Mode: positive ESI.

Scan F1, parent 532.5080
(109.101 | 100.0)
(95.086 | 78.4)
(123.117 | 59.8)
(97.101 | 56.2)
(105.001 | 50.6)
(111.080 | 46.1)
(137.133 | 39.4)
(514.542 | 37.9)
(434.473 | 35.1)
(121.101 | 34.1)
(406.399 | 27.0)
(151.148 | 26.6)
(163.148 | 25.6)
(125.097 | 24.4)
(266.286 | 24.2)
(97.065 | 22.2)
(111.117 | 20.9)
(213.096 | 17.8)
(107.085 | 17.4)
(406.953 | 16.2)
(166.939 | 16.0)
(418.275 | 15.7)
Candidate ion formulas, none certain: C35H66NO2+ (score 0.51, explains 78%). If C35H66NO2+: peaks explained: 434.473 C30H60N+, 266.286 C18H36N+, 163.148 C12H19+, 151.148 C11H19+, 137.133 C10H17+, 125.097 C8H13O+, 123.117 C9H15+, 121.101 C9H13+, 111.117 C8H15+, 111.080 C7H11O+, 109.101 C8H13+, 107.085 C8H11+, 97.101 C7H13+, 97.065 C6H9O+, 95.086 C7H11+. Elutes at 65.0 min.

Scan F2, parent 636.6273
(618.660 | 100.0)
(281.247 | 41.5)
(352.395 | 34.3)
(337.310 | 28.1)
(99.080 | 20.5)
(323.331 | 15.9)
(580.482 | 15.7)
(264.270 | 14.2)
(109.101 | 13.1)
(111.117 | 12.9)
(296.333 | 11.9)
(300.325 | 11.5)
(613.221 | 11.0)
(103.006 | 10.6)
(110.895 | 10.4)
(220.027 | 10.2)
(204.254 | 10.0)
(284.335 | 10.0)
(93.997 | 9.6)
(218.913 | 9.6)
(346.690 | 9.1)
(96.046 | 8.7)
Best ion formula, uncertain: C41H82NO3+. Confidence 0.60. Elutes at 65.1 min.
Fragment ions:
96.046 = C5H6NO+
99.080 = C6H11O+
109.101 = C8H13+
111.117 = C8H15+
264.270 = C18H34N+
281.247 = C18H33O2+
296.333 = C20H42N+
300.325 = C19H42NO+
323.331 = C22H43O+
337.310 = C22H41O2+
352.395 = C24H50N+

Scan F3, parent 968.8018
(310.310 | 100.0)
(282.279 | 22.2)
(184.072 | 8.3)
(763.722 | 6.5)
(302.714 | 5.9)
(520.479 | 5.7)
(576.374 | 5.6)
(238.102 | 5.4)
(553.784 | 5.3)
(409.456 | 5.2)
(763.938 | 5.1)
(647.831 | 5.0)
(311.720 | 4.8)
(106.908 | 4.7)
Tentatively CCCCC=CCCCCCCCC(=O)OC(COC=CCCCCCCCCCCCCCCCCCC)COP(=O)(O)OCCNC(=O)CCCCCCCCCCCCCCCCC or a related isomer (C57H110NO8P, [M+H]+). Likely class: Glycerophospholipids. Confidence 0.50. Elutes at 65.2 min.
Fragment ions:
184.072 = C5H15NO4P+
282.279 = C18H36NO+
310.310 = C20H40NO+
763.722 = C49H95O5+

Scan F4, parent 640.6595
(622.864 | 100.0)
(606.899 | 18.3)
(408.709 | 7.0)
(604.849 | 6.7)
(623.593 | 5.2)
Best ion formula, uncertain: C41H86NO3+. This scan alone may not settle the call. Some main peaks are unassigned, so the spectrum may be mixed. Elutes at 65.2 min.

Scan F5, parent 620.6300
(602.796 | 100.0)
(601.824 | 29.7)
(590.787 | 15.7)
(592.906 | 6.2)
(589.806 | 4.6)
Reads as inorganic or metal-containing ion. This scan alone may not settle the call. Confidence 0.78. Elutes at 65.3 min.

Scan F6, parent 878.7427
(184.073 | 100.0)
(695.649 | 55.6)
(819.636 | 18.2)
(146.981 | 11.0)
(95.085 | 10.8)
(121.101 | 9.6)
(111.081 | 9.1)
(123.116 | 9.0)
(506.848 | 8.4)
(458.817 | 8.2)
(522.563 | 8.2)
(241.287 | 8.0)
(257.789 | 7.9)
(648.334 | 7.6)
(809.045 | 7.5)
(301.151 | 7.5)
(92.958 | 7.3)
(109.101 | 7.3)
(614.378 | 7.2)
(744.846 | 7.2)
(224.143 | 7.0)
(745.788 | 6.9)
Fragments with one fitting formula: 123.116 C9H15+, 121.101 C9H13+, 109.101 C8H13+, 95.085 C7H11+. Elutes at 65.3 min.

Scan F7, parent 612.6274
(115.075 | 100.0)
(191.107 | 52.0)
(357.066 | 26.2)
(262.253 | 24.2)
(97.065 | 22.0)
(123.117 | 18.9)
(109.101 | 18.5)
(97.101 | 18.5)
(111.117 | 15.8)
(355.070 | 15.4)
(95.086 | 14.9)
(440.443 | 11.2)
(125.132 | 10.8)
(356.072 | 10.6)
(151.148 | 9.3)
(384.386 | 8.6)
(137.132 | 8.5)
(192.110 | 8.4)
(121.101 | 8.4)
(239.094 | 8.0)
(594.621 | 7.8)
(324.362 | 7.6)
Candidate ion formulas, none certain: C39H82NO3+ (score 0.32, explains 78%). Fragments with one fitting formula: 151.148 C11H19+, 137.132 C10H17+, 125.132 C9H17+, 123.117 C9H15+, 111.117 C8H15+, 109.101 C8H13+, 97.101 C7H13+, 95.086 C7H11+. Elutes at 65.3 min.

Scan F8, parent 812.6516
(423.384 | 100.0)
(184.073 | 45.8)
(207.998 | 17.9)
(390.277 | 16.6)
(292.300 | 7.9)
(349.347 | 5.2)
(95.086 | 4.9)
A weak lead: PE O-42:3, C47H90NO7P, [M+H]+. Confidence 0.50. Elutes at 65.4 min.
Fragment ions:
95.086 = C7H11+
184.073 = C5H15NO4P+
292.300 = C20H38N+
349.347 = C24H45O+
423.384 = C27H51O3+

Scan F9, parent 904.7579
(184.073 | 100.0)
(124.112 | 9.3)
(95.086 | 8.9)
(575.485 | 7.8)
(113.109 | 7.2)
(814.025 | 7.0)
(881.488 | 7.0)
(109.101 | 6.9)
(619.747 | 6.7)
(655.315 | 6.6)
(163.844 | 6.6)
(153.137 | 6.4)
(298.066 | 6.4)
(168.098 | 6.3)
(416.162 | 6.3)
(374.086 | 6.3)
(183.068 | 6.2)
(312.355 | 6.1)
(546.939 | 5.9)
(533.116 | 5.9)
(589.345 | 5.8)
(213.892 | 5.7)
Fragments with one fitting formula: 124.112 C8H14N+, 113.109 C6H13N2+, 109.101 C8H13+, 95.086 C7H11+. Elutes at 65.4 min.

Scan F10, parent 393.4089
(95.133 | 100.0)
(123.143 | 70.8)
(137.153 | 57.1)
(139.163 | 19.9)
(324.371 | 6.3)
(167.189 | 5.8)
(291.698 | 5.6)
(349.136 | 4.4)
Composition C27H53O+; not identified further. This scan alone may not settle the call. Some main peaks are unassigned, so the spectrum may be mixed. Elutes at 65.4 min.

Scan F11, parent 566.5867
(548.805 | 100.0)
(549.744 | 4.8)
Best ion formula, uncertain: C37H76NO2+. Some main peaks are unassigned, so the spectrum may be mixed. Elutes at 65.5 min.

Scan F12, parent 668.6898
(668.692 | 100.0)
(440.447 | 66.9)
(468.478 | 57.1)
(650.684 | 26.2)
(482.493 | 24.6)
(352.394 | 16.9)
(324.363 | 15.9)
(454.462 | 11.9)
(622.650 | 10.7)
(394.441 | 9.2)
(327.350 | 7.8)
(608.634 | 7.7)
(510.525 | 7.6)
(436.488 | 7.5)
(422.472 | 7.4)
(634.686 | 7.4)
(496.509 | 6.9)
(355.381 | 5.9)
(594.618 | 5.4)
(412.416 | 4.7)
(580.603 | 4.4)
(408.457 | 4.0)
Best ion formula, uncertain: C43H90NO3+. Confidence 0.63. Elutes at 65.5 min.
Fragment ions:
324.363 = C22H46N+
352.394 = C24H50N+
394.441 = C27H56N+
408.457 = C28H58N+
412.416 = C26H54NO2+
422.472 = C29H60N+
436.488 = C30H62N+
440.447 = C28H58NO2+
454.462 = C29H60NO2+
468.478 = C30H62NO2+
482.493 = C31H64NO2+
496.509 = C32H66NO2+
510.525 = C33H68NO2+
580.603 = C38H78NO2+ loss of C5H12O
594.618 = C39H80NO2+ loss of C4H10O
608.634 = C40H82NO2+ loss of C3H8O
622.650 = C41H84NO2+ loss of C2H6O
650.684 = C43H88NO2+ loss of H2O
668.692 = precursor

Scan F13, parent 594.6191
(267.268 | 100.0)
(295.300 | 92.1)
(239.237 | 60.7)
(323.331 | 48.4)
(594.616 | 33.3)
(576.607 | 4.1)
Reads as inorganic or metal-containing ion. This scan alone may not settle the call. Confidence 0.76. Elutes at 65.5 min.

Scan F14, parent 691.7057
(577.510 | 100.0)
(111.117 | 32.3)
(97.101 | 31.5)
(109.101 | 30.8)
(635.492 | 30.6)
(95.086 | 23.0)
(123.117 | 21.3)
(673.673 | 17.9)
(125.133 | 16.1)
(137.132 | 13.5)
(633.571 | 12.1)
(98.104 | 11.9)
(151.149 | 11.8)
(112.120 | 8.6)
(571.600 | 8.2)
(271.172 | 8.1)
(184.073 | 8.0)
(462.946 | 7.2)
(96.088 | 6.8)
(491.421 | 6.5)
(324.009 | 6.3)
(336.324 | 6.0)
Fragments with one fitting formula: 151.149 C11H19+, 137.132 C10H17+, 125.133 C9H17+, 123.117 C9H15+, 111.117 C8H15+, 109.101 C8H13+, 97.101 C7H13+, 95.086 C7H11+. Elutes at 65.5 min.

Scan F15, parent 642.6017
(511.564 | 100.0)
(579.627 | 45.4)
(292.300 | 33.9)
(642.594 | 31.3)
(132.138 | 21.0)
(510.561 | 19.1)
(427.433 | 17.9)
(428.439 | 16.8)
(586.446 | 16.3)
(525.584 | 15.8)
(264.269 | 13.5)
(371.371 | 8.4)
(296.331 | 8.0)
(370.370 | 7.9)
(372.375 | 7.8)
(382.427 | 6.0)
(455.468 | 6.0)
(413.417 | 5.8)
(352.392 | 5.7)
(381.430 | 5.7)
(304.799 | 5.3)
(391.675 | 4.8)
Best ion formula, uncertain: C39H80NO5+. Elutes at 65.6 min.

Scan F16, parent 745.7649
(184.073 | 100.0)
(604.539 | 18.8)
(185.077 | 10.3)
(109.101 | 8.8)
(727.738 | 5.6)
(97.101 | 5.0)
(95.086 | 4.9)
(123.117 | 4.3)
Fragments with one fitting formula: 109.101 C8H13+, 97.101 C7H13+. Elutes at 65.6 min.

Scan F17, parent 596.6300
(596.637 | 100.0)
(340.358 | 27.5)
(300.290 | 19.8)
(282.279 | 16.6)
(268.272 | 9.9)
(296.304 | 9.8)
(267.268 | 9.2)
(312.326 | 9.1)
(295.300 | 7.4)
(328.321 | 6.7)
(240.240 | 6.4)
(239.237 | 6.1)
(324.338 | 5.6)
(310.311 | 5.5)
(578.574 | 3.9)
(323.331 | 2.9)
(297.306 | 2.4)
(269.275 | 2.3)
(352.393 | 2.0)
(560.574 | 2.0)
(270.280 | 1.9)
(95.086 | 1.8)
Reads as inorganic or metal-containing ion. This scan alone may not settle the call. Confidence 0.70. Elutes at 65.6 min.

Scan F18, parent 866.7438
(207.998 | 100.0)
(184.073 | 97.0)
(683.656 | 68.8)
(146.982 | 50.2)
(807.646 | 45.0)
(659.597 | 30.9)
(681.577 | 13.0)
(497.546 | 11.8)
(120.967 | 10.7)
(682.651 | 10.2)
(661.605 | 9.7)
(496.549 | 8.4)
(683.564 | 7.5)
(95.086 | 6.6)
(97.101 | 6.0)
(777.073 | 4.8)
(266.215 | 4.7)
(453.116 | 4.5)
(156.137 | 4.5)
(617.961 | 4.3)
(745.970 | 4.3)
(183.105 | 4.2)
Fragments with one fitting formula: 97.101 C7H13+, 95.086 C7H11+. Elutes at 65.7 min.

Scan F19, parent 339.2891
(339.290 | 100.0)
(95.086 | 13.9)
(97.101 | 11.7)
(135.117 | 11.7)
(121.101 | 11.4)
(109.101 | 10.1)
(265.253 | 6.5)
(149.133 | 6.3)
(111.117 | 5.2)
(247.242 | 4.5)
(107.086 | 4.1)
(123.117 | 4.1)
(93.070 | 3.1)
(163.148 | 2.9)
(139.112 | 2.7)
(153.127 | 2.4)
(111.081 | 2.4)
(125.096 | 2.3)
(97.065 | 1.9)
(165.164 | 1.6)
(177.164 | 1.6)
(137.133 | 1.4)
Ion C21H39O3+, likely [M+H-H2O]+ of C21H40O4; structure open. Confidence 0.84. Elutes at 65.7 min.
Fragment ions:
93.070 = C7H9+
95.086 = C7H11+
97.065 = C6H9O+
97.101 = C7H13+
107.086 = C8H11+
109.101 = C8H13+
111.081 = C7H11O+
111.117 = C8H15+
121.101 = C9H13+
123.117 = C9H15+
125.096 = C8H13O+
135.117 = C10H15+
137.133 = C10H17+
139.112 = C9H15O+
149.133 = C11H17+
153.127 = C10H17O+
163.148 = C12H19+
165.164 = C12H21+
177.164 = C13H21+
247.242 = C18H31+ loss of C3H8O3
265.253 = C18H33O+ loss of C3H6O2
339.290 = precursor

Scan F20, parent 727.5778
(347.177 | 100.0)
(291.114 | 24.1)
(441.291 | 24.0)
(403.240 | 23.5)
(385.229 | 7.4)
Candidate ion formulas, none certain: C46H80O4P+ (score 0.11, explains 97%). Elutes at 65.7 min.

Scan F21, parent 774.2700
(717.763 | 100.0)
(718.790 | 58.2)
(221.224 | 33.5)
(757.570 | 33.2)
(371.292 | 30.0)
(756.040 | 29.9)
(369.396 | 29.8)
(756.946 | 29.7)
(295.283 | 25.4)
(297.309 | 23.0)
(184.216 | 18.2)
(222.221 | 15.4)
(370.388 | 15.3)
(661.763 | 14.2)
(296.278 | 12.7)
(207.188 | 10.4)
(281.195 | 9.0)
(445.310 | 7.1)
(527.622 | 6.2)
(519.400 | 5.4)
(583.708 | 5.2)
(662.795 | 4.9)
Reads as siloxane background ion. This scan alone may not settle the call. Confidence 0.93. Elutes at 65.7 min.

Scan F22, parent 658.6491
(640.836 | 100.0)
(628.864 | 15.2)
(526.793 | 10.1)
Composition C44H84NO2+; not identified further. This scan alone may not settle the call. Some main peaks are unassigned, so the spectrum may be mixed. Elutes at 65.8 min.

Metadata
Organism: Homo sapiens
MS platform: LTQ Orbitrap Velos
Sample metadata: material: primary human airway epithelial cells; time: 48 h; method: lipidomics LC-MS/MS positive mode, HSS T3 column, LTQ Orbitrap Velos; treatment: icMERS-CoV infection
Study: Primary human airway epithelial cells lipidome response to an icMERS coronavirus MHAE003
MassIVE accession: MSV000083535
